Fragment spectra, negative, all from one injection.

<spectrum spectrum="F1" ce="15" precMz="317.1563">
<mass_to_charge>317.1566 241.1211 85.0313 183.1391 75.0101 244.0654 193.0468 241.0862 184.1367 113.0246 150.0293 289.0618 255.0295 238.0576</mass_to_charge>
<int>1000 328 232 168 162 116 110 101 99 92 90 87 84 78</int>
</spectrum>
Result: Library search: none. Formula: undetermined. Elutes at 6.5 min.

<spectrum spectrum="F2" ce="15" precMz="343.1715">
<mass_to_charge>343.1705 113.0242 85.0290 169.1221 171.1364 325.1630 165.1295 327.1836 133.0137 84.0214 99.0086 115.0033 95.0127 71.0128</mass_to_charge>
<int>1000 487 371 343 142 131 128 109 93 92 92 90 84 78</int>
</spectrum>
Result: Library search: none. Formula candidates: C12H27N2O9-, score 0.23. Precursor loses H2O to 325.1630. Elutes at 7.0 min.

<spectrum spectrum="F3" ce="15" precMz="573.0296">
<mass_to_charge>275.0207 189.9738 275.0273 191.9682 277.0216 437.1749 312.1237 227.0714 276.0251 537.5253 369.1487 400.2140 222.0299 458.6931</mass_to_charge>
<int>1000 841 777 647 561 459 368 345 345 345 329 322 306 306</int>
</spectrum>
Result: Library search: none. Formula: undetermined. Elutes at 7.0 min.

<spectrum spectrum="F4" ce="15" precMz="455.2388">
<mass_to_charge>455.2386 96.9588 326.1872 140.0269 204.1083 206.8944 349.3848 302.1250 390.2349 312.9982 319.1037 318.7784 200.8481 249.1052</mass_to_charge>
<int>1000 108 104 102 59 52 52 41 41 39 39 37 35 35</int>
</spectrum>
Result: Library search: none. Formula: undetermined. Elutes at 8.3 min.

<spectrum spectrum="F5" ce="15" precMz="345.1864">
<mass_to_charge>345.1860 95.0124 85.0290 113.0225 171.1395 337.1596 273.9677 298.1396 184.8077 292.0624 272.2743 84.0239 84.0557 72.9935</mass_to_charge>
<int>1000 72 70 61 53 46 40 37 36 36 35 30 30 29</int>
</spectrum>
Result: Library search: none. Formula: undetermined. Elutes at 7.2 min.

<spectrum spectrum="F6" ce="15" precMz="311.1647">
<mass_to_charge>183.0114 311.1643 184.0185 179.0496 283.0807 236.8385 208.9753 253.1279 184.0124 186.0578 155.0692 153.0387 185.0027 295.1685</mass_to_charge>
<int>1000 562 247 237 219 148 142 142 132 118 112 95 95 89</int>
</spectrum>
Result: Ion formula probably C20H23O3-. This scan alone may not settle the call. Some main peaks are unassigned, so the spectrum may be mixed. The spectrum may be mixed. Elutes at 8.9 min.

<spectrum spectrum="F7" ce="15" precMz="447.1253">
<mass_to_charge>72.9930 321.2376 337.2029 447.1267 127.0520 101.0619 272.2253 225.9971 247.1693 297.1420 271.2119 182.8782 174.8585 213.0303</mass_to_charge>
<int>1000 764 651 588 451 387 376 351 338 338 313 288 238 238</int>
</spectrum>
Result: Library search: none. Formula: undetermined. Elutes at 7.8 min.

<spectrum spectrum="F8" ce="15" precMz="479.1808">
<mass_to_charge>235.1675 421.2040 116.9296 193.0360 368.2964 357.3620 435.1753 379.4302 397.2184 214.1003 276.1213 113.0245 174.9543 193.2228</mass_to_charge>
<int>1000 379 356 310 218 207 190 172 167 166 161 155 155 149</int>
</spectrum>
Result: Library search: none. Formula: undetermined. Elutes at 8.0 min.

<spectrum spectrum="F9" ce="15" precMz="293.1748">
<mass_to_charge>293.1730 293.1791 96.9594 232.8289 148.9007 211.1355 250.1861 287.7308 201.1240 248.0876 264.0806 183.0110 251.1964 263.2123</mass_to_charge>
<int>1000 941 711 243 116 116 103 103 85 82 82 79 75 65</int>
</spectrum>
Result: Ion formula probably C17H25O4-. This scan alone may not settle the call. Elutes at 7.9 min.

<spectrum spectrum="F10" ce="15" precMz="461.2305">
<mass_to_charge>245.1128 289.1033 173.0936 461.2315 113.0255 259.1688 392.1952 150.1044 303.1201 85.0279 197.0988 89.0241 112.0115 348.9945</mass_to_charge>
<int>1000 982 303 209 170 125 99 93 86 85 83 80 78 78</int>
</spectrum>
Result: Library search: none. Formula: undetermined. Elutes at 7.0 min.

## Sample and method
Mass spectrometer: Waters SYNAPT G2-S
